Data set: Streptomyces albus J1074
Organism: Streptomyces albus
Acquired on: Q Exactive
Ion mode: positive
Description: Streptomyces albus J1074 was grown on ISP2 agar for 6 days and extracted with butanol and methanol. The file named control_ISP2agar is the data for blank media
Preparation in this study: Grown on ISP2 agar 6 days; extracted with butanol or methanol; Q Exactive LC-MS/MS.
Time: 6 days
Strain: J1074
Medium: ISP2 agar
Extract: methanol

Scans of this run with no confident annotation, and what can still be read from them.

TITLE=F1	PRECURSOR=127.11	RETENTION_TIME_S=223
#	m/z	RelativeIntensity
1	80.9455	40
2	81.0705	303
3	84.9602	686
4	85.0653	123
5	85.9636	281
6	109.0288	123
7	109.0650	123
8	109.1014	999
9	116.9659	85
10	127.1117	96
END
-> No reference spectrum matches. No confident formula. By mass alone: 81.0705 C6H9+.

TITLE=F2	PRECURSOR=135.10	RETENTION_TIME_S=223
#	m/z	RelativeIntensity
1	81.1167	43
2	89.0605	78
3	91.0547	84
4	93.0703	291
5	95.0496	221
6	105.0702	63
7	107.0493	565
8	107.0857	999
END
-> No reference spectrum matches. No confident formula. By mass alone: 89.0605 C4H9O2+.

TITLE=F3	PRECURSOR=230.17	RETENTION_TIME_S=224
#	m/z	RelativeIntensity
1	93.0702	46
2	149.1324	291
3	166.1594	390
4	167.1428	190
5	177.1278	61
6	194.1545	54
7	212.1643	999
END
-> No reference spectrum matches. No confident formula. By mass alone: 166.1594 C11H20N+.

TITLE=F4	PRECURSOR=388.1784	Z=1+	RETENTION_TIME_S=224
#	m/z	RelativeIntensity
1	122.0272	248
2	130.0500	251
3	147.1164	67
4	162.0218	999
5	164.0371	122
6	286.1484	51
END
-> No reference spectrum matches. No confident formula. By mass alone: 147.1164 C11H15+, 130.0500 C5H8NO3+.

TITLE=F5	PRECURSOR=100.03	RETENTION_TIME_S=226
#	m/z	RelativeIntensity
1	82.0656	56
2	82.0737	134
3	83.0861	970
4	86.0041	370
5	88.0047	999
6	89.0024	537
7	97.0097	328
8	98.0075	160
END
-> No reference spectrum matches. No confident formula.

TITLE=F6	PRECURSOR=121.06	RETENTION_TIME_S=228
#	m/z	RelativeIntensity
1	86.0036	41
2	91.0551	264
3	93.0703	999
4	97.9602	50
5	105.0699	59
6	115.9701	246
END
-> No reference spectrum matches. No confident formula.

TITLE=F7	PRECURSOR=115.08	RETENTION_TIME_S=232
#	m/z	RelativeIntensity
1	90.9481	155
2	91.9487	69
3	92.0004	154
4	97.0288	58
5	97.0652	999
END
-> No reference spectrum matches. No confident formula.

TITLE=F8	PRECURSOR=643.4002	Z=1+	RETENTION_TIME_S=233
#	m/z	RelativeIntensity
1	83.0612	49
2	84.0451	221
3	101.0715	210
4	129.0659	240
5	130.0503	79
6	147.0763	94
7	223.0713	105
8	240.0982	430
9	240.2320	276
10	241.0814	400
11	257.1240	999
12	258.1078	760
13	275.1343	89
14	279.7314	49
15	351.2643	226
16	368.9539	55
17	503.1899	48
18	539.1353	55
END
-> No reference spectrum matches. No confident formula. By mass alone: 147.0763 C5H11N2O3+, 130.0503 C5H8NO3+, 129.0659 C5H9N2O2+, 101.0715 C4H9N2O+, 84.0451 C4H6NO+. Commonly read as 84.0451 (glutamate or glutamine fragment), though other structures fit.
